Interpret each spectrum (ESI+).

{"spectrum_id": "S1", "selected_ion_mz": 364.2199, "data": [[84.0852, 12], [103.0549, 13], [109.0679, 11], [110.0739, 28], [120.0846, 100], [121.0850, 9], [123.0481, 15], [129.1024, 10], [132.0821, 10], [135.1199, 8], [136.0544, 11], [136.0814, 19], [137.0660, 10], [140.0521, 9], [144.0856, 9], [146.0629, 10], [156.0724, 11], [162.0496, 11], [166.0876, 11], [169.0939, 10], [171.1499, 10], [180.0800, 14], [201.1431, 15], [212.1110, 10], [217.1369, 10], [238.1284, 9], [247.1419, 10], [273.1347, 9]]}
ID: Low-mass fragments fit 171.1499 C9H19N2O+, 103.0549 C8H7+. No confident formula. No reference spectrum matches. RT 3.5 min.

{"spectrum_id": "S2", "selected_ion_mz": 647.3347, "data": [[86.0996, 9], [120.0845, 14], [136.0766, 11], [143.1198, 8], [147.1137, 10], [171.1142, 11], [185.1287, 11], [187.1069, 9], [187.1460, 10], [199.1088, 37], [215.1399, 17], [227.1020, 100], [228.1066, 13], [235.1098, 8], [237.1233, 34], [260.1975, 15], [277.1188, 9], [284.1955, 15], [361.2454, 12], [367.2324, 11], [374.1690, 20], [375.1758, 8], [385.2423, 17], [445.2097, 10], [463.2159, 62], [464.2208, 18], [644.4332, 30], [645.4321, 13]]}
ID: Low-mass fragments fit 171.1142 C8H15N2O2+, 147.1137 C6H15N2O2+, 136.0766 C8H10NO+. No confident formula. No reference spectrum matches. RT 3.5 min.

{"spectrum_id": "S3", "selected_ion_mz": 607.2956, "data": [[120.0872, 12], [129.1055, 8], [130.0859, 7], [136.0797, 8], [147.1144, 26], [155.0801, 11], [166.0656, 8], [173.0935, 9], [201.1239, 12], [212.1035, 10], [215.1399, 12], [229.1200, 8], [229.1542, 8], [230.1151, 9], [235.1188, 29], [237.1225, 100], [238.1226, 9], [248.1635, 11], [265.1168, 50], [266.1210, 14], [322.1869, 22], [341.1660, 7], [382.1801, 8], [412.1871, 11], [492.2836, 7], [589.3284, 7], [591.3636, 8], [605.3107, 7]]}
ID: Low-mass fragments fit 173.0935 C7H13N2O3+. No confident formula. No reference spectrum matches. RT 3.5 min.

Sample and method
Source: Mus musculus
Instrument: maXis 4G
Study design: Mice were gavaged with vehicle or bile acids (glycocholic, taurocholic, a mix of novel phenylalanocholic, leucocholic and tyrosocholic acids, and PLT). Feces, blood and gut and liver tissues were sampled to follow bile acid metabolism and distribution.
Extract: methanol-water (7:3)
Treatment: taurocholic acid gavage
Material: colon
Title: Bile acids gavage experiment
Tags: bile acids, mice
Accession: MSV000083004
